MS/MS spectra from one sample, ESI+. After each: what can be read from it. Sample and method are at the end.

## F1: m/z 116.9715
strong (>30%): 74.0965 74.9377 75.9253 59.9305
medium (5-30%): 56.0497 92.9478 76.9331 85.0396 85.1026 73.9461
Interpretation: Reads as inorganic or metal-containing ion. Estimated probability 0.80. tR 679 s.

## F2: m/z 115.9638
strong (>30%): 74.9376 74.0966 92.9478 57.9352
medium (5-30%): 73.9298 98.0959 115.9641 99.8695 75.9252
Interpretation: Reads as inorganic or metal-containing ion. Estimated probability 0.80. tR 681 s.

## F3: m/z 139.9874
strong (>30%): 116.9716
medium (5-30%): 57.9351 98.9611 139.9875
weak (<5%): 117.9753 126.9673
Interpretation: Reads as inorganic or metal-containing ion. Estimated probability 0.80. tR 687 s.

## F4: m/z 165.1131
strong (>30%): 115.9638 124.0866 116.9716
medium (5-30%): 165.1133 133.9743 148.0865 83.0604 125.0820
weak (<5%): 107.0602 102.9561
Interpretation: Tentative composition C8H13N4+. This scan alone may not settle the call. Some main peaks are unassigned, so the spectrum may be mixed. tR 689 s.

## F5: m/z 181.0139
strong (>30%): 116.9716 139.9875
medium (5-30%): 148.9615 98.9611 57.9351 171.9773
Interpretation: Reads as inorganic or metal-containing ion. Estimated probability 0.80. tR 691 s.

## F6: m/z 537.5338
strong (>30%): 282.2782 [C18H36NO+]
medium (5-30%): 299.3049 [C18H39N2O+] 281.2946 [C18H37N2+] 283.2838
weak (<5%): 118.9192 339.7602 88.0209 82.0598
Interpretation: Tentatively N-[2-(hexadecanoylamino)ethyl]hexadecanamide, CCCCCCCCCCCCCCCC(=O)NCCNC(=O)CCCCCCCCCCCCCCC or a related isomer (C34H68N2O2, [M+H]+). Likely class: Fatty Acyls. Estimated probability 0.68. tR 697 s.
Structure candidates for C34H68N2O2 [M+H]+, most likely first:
N-[2-(hexadecanoylamino)ethyl]hexadecanamide, CCCCCCCCCCCCCCCC(=O)NCCNC(=O)CCCCCCCCCCCCCCC 68%
none of these 32%

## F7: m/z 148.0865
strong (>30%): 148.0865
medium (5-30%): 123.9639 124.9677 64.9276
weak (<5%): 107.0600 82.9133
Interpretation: Ion formula C8H10N3+; adduct and structure open. This scan alone may not settle the call. tR 699 s.

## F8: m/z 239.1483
strong (>30%): 89.0597 [C4H9O2+]
medium (5-30%): 133.0857 [C6H13O3+] 90.9763 200.8076 165.1716 159.8185
weak (<5%): 51.9885
Interpretation: Likely pentaethylene glycol, OCCOCCOCCOCCOCCO or a close isomer (C10H22O6, [M+H]+). Likely class: Organooxygen compounds. Estimated probability 0.82. tR 700 s.
Structure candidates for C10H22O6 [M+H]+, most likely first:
pentaethylene glycol, OCCOCCOCCOCCOCCO 44%
none of these 56%

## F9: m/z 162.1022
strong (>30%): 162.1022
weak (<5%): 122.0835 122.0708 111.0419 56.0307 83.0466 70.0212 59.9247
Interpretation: Likely formula C9H11N3 ([M+H]+, ion C9H12N3+). tR 702 s.

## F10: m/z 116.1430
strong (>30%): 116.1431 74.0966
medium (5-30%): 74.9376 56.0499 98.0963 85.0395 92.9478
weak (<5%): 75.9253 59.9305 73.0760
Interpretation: Likely formula C7H17N ([M+H]+, ion C7H18N+). tR 702 s.

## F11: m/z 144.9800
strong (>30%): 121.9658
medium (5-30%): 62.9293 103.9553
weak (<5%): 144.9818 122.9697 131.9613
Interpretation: Reads as inorganic or metal-containing ion. Estimated probability 0.80. tR 703 s.

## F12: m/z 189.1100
strong (>30%): 189.1137 [C10H13N4+ (precursor)]
medium (5-30%): 172.0865 [C10H10N3+ loss of NH3] 148.0863 [C8H10N3+ loss of C2H3N] 107.0601 [C6H7N2+ loss of C4H6N2] 149.0708
weak (<5%): 147.0922 [C9H11N2+ loss of CH2N2] 149.0817 [C7H9N4+ loss of C3H4] 173.0822 [C9H9N4+ loss of CH4] 161.1077 108.0557 [C5H6N3+ loss of C5H7N]
Interpretation: Tentative composition C10H13N4+. Estimated probability 0.84. tR 705 s.

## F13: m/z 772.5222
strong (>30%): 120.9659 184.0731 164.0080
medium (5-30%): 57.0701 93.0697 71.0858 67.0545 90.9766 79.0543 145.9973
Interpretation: Small ions: 93.0697 C7H9+, 79.0543 C6H7+, 71.0858 C5H11+, 67.0545 C5H7+, 57.0701 C4H9+. tR 706 s.

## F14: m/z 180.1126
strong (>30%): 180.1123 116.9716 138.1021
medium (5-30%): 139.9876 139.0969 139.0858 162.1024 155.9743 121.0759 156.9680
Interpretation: Tentative composition C9H14N3O+. tR 706 s.

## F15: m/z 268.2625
strong (>30%): 268.2625 [C17H34NO+ (precursor)] 226.2524 [C15H32N+ loss of C2H2O] 83.0855 [C6H11+] 69.0701 [C5H9+]
medium (5-30%): 90.9764 60.0447 [C2H6NO+] 97.1009 [C7H13+] 57.0703 [C4H9+] 71.0857 [C5H11+] 111.1166 [C8H15+]
Interpretation: Tentative composition C17H34NO+. Estimated probability 0.88. tR 706 s.

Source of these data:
Sample origin: Mus musculus
Acquired on: Q Exactive
Preparation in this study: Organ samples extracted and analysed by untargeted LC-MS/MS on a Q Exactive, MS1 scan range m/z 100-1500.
Material: lung
Sex: female
Study: ABX 3D Mouse Plates 22-28
